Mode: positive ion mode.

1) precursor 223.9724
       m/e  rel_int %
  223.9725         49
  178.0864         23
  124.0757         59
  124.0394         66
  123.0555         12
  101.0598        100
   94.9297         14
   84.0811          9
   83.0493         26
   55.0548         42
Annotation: Precursor loses C5H7NO3 to 94.9297. tR 0.3 min.

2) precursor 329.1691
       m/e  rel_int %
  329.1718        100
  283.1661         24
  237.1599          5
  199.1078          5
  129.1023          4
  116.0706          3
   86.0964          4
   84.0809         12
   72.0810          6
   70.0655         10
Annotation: By mass alone: 129.1023 C6H13N2O+, 116.0706 C5H10NO2+, 86.0964 C5H12N+, 84.0809 C5H10N+, 72.0810 C4H10N+, 70.0655 C4H8N+. Possible markers: 86.0964 (leucine or isoleucine immonium), 84.0809 (lysine or pipecolate immonium), 70.0655 (proline immonium). tR 0.4 min.

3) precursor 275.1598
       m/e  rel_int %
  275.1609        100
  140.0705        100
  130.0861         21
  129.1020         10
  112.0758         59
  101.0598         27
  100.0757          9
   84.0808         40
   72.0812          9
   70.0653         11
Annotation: Ion C12H23N2O5+, likely [M+H]+ of C12H22N2O5; structure open. Class: Carboxylic acids and derivatives. Confidence 0.85. tR 0.5 min.
Peaks:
- 70.0653 C4H8N+
- 72.0812 C4H10N+
- 84.0808 C5H10N+
- 100.0757 C5H10NO+
- 101.0598 C5H9O2+
- 112.0758 C6H10NO+
- 129.1020 C6H13N2O+
- 130.0861 C6H12NO2+
- 140.0705 C7H10NO2+
- 275.1609 precursor
Possible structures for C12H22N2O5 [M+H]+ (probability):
- CC(C)C(NCC(=O)NC(C(=O)O)C(C)C)C(=O)O: 19%
- none of these: 81%

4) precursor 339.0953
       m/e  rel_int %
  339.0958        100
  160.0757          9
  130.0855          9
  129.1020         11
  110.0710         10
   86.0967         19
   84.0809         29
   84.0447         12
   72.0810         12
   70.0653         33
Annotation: Ion formula probably C13H20KN2O6+. Another ion of the same compound would help confirm this. Confidence 0.84. tR 0.5 min.
Peaks:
- 70.0653 C4H8N+
- 72.0810 C4H10N+
- 84.0447 C4H6NO+
- 84.0809 C5H10N+
- 86.0967 C5H12N+
- 129.1020 C6H13N2O+
- 130.0855 C6H12NO2+
- 160.0757 C10H10NO+
- 339.0958 precursor

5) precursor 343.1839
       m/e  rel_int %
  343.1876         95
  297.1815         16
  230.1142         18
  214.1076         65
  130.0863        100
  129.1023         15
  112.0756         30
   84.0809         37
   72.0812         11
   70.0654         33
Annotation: Ion formula probably C16H27N2O6+. Confidence 0.72. tR 0.5 min.
Peaks:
- 70.0654 C4H8N+
- 72.0812 C4H10N+
- 84.0809 C5H10N+
- 112.0756 C6H10NO+
- 129.1023 C6H13N2O+
- 130.0863 C6H12NO2+
- 214.1076 C10H16NO4+
- 297.1815 C15H25N2O4+ (CH2O2 lost)
- 343.1876 precursor

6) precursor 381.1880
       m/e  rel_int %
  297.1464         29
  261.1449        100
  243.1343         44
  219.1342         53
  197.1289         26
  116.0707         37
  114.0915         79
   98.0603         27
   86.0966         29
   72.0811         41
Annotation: Ion C15H29N2O9+, likely [M+H]+ of C15H28N2O9; structure open. Confidence 0.83. tR 0.6 min.
Peaks:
- 72.0811 C4H10N+
- 86.0966 C5H12N+
- 98.0603 C5H8NO+
- 114.0915 C6H12NO+
- 116.0707 C5H10NO2+
- 197.1289 C10H17N2O2+
- 219.1342 C9H19N2O4+
- 243.1343 C11H19N2O4+
- 261.1449 C11H21N2O5+

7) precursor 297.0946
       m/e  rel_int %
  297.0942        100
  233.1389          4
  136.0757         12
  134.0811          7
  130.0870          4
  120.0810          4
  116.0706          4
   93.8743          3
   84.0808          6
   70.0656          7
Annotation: By mass alone: 136.0757 C8H10NO+, 134.0811 C5H12NO3+, 130.0870 C6H12NO2+, 120.0810 C8H10N+, 116.0706 C5H10NO2+, 84.0808 C5H10N+, 70.0656 C4H8N+. Possible markers: 136.0757 (tyrosine immonium), 120.0810 (phenylalanine immonium), 84.0808 (lysine or pipecolate immonium). tR 0.6 min.

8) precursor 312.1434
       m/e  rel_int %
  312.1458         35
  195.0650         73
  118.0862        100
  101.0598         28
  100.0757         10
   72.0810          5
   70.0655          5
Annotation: Ion formula probably C15H22NO6+. Confidence 0.66. tR 0.7 min.
Peaks:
- 70.0655 C4H8N+
- 72.0810 C4H10N+
- 100.0757 C5H10NO+
- 101.0598 C5H9O2+
- 118.0862 C5H12NO2+
- 195.0650 C10H11O4+
- 312.1458 precursor

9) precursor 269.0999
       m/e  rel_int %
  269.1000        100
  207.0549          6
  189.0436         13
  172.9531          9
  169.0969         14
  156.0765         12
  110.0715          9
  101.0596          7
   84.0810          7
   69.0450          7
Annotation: By mass alone: 156.0765 C6H10N3O2+, 110.0715 C5H8N3+, 101.0596 C5H9O2+, 84.0810 C5H10N+, 69.0450 C3H5N2+. Possible markers: 110.0715 (histidine immonium), 84.0810 (lysine or pipecolate immonium). tR 0.7 min.

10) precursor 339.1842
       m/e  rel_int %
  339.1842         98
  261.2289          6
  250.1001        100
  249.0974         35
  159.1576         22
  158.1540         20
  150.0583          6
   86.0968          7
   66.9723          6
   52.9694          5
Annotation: By mass alone: 158.1540 C9H20NO+, 86.0968 C5H12N+. tR 1.5 min.

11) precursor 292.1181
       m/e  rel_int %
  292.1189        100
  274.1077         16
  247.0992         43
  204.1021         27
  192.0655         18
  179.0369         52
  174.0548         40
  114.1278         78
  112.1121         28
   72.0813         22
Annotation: Precursor loses H2O to 274.1077. By mass alone: 112.1121 C7H14N+, 72.0813 C4H10N+. tR 2.1 min.

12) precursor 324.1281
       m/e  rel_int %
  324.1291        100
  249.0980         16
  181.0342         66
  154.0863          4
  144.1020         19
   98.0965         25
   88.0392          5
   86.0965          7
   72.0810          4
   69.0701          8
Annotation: By mass alone: 154.0863 C8H12NO2+, 144.1020 C7H14NO2+, 98.0965 C6H12N+, 88.0392 C3H6NO2+, 86.0965 C5H12N+, 72.0810 C4H10N+, 69.0701 C5H9+. tR 2.2 min.

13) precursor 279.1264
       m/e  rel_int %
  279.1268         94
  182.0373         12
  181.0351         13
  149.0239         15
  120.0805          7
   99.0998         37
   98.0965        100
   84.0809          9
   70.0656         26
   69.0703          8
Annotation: By mass alone: 120.0805 C8H10N+, 98.0965 C6H12N+, 84.0809 C5H10N+, 70.0656 C4H8N+, 69.0703 C5H9+. Possible markers: 70.0656 (proline immonium). tR 2.2 min.

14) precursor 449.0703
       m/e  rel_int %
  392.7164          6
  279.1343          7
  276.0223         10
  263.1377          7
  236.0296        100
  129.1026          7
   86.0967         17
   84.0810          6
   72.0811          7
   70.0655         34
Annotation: By mass alone: 129.1026 C6H13N2O+, 86.0967 C5H12N+, 84.0810 C5H10N+, 72.0811 C4H10N+, 70.0655 C4H8N+. Possible markers: 86.0967 (leucine or isoleucine immonium), 70.0655 (proline immonium). tR 2.3 min.

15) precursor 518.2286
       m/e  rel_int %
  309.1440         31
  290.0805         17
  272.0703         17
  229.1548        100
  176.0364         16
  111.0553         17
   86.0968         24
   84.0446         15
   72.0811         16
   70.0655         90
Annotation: Ion C21H36N5O8S+, likely [M+H]+ of C21H35N5O8S; structure open. Confidence 0.73. tR 2.4 min.
Peaks:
- 70.0655 C4H8N+
- 72.0811 C4H10N+
- 84.0446 C4H6NO+
- 86.0968 C5H12N+
- 111.0553 C5H7N2O+
- 229.1548 C11H21N2O3+
- 290.0805 C10H16N3O5S+
- 309.1440 C15H21N2O5+

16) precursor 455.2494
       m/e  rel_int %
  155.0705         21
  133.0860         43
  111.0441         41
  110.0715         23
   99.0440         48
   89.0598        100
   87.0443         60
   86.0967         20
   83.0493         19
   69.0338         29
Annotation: By mass alone: 155.0705 C8H11O3+, 133.0860 C6H13O3+, 111.0441 C6H7O2+, 110.0715 C5H8N3+, 99.0440 C5H7O2+, 89.0598 C4H9O2+, 87.0443 C4H7O2+, 86.0967 C5H12N+, 83.0493 C5H7O+, 69.0338 C4H5O+. Possible markers: 133.0860 (polyethylene glycol unit), 110.0715 (histidine immonium), 89.0598 (polyethylene glycol unit). Ranked ion formulas (unconfirmed): C21H35N4O7+, score 0.38. tR 2.4 min.

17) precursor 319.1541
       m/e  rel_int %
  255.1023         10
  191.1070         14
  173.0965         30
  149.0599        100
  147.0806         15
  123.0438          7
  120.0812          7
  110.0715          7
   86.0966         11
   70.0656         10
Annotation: Precursor loses C6H10O4 to 173.0965. By mass alone: 123.0438 C7H7O2+, 120.0812 C8H10N+, 110.0715 C5H8N3+, 86.0966 C5H12N+, 70.0656 C4H8N+. tR 2.5 min.

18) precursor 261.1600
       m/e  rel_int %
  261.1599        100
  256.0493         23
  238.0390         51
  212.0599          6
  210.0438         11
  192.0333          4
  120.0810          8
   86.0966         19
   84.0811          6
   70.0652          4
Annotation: Ion formula probably C15H21N2O2+. Another ion of the same compound would help confirm this. tR 2.6 min.

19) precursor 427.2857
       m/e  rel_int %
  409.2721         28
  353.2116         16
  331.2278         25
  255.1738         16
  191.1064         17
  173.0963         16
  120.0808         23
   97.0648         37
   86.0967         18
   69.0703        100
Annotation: By mass alone: 120.0808 C8H10N+, 97.0648 C6H9O+, 86.0967 C5H12N+, 69.0703 C5H9+. Possible markers: 120.0808 (phenylalanine immonium), 86.0967 (leucine or isoleucine immonium). tR 2.8 min.

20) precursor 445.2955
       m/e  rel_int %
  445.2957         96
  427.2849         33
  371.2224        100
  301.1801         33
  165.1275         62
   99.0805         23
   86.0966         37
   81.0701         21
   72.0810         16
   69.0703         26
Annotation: Precursor loses H2O to 427.2849. By mass alone: 165.1275 C11H17O+, 99.0805 C6H11O+, 86.0966 C5H12N+, 81.0701 C6H9+, 72.0810 C4H10N+, 69.0703 C5H9+. Possible markers: 86.0966 (leucine or isoleucine immonium). tR 2.8 min.

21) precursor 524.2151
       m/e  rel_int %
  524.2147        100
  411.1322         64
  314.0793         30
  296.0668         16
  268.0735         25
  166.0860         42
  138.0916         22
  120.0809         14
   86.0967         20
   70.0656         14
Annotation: Ion C21H35N5NaO7S+, likely [M+Na]+ of C21H35N5O7S; structure open. Class: Polypeptides. Another ion of the same compound would help confirm this. Confidence 0.79. tR 2.9 min.
Peaks:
- 70.0656 C4H8N+
- 86.0967 C5H12N+
- 120.0809 C8H10N+
- 138.0916 C8H12NO+
- 166.0860 C9H12NO2+
- 524.2147 precursor

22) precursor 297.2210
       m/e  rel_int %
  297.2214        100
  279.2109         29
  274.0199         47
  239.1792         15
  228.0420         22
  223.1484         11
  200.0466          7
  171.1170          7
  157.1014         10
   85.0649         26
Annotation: Ion formula probably C21H29O+. Confidence 0.84. tR 3.3 min.
Peaks:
- 85.0649 C5H9O+
- 157.1014 C12H13+
- 171.1170 C13H15+
- 223.1484 C17H19+ (C4H10O lost)
- 239.1792 C18H23+ (C3H6O lost)
- 279.2109 C21H27+ (H2O lost)
- 297.2214 precursor

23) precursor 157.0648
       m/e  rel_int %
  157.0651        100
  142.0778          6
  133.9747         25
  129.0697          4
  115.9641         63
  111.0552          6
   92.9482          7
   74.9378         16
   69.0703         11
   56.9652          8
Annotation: Composition C11H9O+; not identified further. May be an in-source fragment. tR 3.3 min.

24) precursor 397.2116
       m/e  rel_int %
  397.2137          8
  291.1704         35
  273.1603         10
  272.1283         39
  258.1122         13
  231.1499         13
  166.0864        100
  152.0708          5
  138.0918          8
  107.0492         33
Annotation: Ion formula probably C23H29N2O4+. Confidence 0.61. tR 3.3 min.
Peaks:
- 107.0492 C7H7O+
- 138.0918 C8H12NO+
- 152.0708 C8H10NO2+
- 166.0864 C9H12NO2+
- 231.1499 C14H19N2O+
- 258.1122 C15H16NO3+
- 272.1283 C16H18NO3+
- 273.1603 C16H21N2O2+
- 291.1704 C16H23N2O3+
- 397.2137 precursor

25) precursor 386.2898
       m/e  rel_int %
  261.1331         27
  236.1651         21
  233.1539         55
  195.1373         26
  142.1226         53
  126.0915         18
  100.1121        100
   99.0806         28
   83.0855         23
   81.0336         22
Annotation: Ion formula probably C21H40NO5+. Confidence 0.53. tR 3.4 min.
Peaks:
- 81.0336 C5H5O+
- 83.0855 C6H11+
- 99.0806 C6H11O+
- 100.1121 C6H14N+
- 126.0915 C7H12NO+
- 142.1226 C8H16NO+
- 195.1373 C12H19O2+

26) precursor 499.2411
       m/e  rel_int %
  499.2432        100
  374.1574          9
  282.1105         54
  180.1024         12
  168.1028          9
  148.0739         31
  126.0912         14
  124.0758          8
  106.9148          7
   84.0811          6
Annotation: By mass alone: 126.0912 C7H12NO+, 124.0758 C7H10NO+, 84.0811 C5H10N+. tR 3.5 min.

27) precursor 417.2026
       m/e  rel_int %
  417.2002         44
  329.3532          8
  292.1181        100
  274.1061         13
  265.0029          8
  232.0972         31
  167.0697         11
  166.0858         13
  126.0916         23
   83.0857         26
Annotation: By mass alone: 126.0916 C7H12NO+, 83.0857 C6H11+. Ranked ion formulas (unconfirmed): C22H29N2O6+, score 0.30. tR 3.5 min.

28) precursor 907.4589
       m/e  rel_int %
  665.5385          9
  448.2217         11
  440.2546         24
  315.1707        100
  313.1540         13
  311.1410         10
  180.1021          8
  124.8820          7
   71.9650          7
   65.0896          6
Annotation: Ion formula probably C50H63N6O10+. Confidence 0.65. tR 3.7 min.
Peaks:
- 180.1021 C10H14NO2+
- 313.1540 C18H21N2O3+
- 315.1707 C18H23N2O3+
- 440.2546 C25H34N3O4+

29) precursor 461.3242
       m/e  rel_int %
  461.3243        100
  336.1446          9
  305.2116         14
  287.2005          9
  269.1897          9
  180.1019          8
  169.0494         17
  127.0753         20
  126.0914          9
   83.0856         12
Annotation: By mass alone: 127.0753 C7H11O2+, 126.0914 C7H12NO+, 83.0856 C6H11+. tR 3.7 min.

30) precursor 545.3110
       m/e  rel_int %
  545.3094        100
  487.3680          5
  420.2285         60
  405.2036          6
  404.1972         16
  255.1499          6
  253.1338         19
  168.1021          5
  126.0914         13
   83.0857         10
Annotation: By mass alone: 126.0914 C7H12NO+, 83.0857 C6H11+. tR 3.9 min.

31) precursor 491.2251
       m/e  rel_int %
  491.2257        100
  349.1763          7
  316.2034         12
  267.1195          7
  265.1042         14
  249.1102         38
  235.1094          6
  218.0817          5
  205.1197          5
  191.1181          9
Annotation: No confident match or formula. tR 4.0 min.

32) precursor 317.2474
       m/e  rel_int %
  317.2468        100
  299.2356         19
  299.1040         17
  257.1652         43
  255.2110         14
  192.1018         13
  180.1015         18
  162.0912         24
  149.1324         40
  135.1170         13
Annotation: Composition C21H33O2+; not identified further. A better scan would help confirm this. Confidence 0.96. tR 4.1 min.
Peaks:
- 135.1170 C10H15+
- 149.1324 C11H17+
- 255.2110 C19H27+ (C2H6O2 lost)
- 317.2468 precursor

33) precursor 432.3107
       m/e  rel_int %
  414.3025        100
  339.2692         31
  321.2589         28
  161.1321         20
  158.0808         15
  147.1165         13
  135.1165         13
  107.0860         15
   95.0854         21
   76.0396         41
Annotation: Composition C26H42NO4+; not identified further. Class: Steroids and steroid derivatives. Confidence 1.00. tR 4.3 min.
Peaks:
- 76.0396 C2H6NO2+
- 95.0854 C7H11+
- 107.0860 C8H11+
- 135.1165 C10H15+
- 147.1165 C11H15+
- 158.0808 C7H12NO3+
- 161.1321 C12H17+
- 321.2589 C24H33+
- 339.2692 C24H35O+ (C2H7NO3 lost)

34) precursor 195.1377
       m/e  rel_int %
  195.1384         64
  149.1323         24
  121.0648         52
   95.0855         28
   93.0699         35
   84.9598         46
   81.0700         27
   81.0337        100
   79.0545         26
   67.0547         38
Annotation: Ion C12H19O2+, likely [M+H]+ of C12H18O2; structure open. Confidence 0.74. tR 4.5 min.
Peaks:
- 67.0547 C5H7+
- 79.0545 C6H7+
- 81.0337 C5H5O+
- 81.0700 C6H9+
- 93.0699 C7H9+
- 95.0855 C7H11+
- 121.0648 C8H9O+ (C4H10O lost)
- 149.1323 C11H17+ (CH2O2 lost)
- 195.1384 precursor

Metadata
Source: Homo sapiens
Acquired on: Q Exactive
Study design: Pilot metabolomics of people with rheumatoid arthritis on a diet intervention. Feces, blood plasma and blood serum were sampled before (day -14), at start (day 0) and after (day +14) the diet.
Time: day 0 of diet
Treatment: Rox diet
Material: feces
Clinical group: rheumatoid arthritis
Title: Pilot Data - Human Rheumatoid arthritis
